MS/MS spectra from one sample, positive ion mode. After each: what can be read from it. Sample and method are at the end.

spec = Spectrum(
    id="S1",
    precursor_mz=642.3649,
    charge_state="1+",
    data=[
    (81.0700,25,"C6H9+"),
    (109.0648,6,"C7H9O+"),
    (126.0221,100,"C2H8NO3S+"),
    (127.0754,7,"C7H11O2+"),
    (145.0860,5,"C7H13O3+"),
    (159.1167,4,"C12H15+"),
    (252.0897,70,"C9H18NO5S+"),
    (253.0927,8),
    (355.2631,11,"C24H35O2+"),
    (373.2735,7,"C24H37O3+")
]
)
Best ion formula, uncertain: C33H56NO9S+. Confidence 0.89. RT 246 s.

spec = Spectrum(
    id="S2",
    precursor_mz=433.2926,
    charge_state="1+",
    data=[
    (81.0700,39,"C6H9+"),
    (93.0701,26,"C7H9+"),
    (95.0855,46,"C7H11+"),
    (105.0699,24,"C8H9+"),
    (107.0855,34,"C8H11+"),
    (109.1025,45),
    (119.0859,29,"C9H11+"),
    (121.1015,29,"C9H13+"),
    (133.1031,34),
    (145.1015,30,"C11H13+"),
    (147.1172,29,"C11H15+"),
    (245.1415,24),
    (273.1846,38,"C18H25O2+"),
    (309.1224,100),
    (379.2626,50,"C26H35O2+ loss of 3 H2O"),
    (397.2723,67,"C26H37O3+ loss of 2 H2O"),
    (398.2841,23,"C26H38O3+•"),
    (415.2922,48)
]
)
Best ion formula, uncertain: C26H41O5+. This ion alone may not settle the call. Confidence 0.87. RT 256 s.

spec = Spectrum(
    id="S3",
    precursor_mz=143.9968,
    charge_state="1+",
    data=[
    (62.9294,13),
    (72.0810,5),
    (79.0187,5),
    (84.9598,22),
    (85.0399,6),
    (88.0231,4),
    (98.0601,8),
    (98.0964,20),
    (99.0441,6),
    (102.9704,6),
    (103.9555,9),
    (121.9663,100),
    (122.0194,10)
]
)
Unassigned. RT 274 s.

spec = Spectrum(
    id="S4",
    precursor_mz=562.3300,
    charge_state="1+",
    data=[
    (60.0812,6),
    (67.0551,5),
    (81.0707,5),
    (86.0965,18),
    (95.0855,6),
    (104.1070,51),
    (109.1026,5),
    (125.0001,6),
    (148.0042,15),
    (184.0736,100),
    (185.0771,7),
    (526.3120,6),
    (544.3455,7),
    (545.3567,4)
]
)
Small ions: 104.1070 C5H14NO+, 95.0855 C7H11+, 86.0965 C5H12N+, 81.0707 C6H9+, 60.0812 C3H10N+. Commonly read as 104.1070 (choline), though other structures fit. RT 284 s.

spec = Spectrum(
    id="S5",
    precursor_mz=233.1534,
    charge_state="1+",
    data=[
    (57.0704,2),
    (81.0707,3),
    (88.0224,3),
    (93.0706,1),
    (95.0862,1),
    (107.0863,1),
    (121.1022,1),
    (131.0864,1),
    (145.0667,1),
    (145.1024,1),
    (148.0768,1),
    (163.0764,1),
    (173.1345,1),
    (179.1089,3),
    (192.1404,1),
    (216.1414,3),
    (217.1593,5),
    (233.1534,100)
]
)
Likely formula C15H20O2 ([M+H]+, ion C15H21O2+). RT 311 s.

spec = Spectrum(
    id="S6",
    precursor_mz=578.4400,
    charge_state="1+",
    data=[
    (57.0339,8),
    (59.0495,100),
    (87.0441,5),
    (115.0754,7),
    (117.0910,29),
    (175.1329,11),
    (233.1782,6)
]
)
Ranked ion formulas (unconfirmed): C34H60NO6+ 0.69. Under C34H60NO6+: fragment formulas: 175.1329 C9H19O3+, 117.0910 C6H13O2+, 115.0754 C6H11O2+, 87.0441 C4H7O2+, 59.0495 C3H7O+, 57.0339 C3H5O+. RT 341 s.

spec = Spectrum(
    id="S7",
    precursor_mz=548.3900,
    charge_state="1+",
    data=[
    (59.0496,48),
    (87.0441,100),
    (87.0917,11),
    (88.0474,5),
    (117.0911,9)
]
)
Small ions: 87.0917 C4H11N2+, 87.0441 C4H7O2+, 59.0496 C3H7O+. RT 347 s.

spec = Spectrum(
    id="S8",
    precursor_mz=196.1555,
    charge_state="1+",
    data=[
    (59.0608,19,"C2H7N2+"),
    (70.0654,28,"C4H8N+"),
    (85.0761,33,"C4H9N2+"),
    (97.0760,21,"C5H9N2+ loss of C4H9N3"),
    (110.0714,56,"C5H8N3+ loss of C4H10N2"),
    (111.0917,48,"C6H11N2+ loss of C3H7N3"),
    (112.0870,51,"C5H10N3+ loss of C4H8N2"),
    (113.0823,42,"C4H9N4+ loss of C5H9N"),
    (113.1073,18,"C6H13N2+ loss of C3H5N3"),
    (114.1028,23,"C5H12N3+ loss of C4H6N2"),
    (137.0823,87,"C6H9N4+ loss of C3H9N"),
    (137.1092,16),
    (138.1025,38,"C7H12N3+ loss of C2H6N2"),
    (151.0977,52,"C7H11N4+ loss of C2H7N"),
    (155.0928,57),
    (179.0928,100),
    (179.1317,26),
    (196.1561,32,"C9H18N5+ (precursor)")
]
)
Best ion formula, uncertain: C9H18N5+. Confidence 0.88. RT 367 s.

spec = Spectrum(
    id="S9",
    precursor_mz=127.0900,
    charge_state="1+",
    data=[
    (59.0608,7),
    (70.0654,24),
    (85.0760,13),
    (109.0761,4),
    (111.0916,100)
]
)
Not annotated. RT 448 s.

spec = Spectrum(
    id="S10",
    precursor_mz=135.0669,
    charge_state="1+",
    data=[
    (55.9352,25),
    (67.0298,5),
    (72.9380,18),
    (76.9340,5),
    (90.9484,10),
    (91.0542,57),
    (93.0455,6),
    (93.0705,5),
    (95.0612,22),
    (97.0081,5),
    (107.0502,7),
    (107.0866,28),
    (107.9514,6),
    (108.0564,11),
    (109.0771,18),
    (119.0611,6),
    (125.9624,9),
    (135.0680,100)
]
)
Likely formula C6H6N4 ([M+H]+, ion C6H7N4+). RT 537 s.

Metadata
Sample origin: Mus musculus
Mass spectrometer: Q Exactive
Time: age 15.5 weeks
Material: feces
Genotype: Ldlr knockout
Treatment: intermittent hypoxia and hypercapnia
Medium: high-fat diet
Method: RPLC positive mode Q Exactive
Health: obstructive sleep apnea model
Project: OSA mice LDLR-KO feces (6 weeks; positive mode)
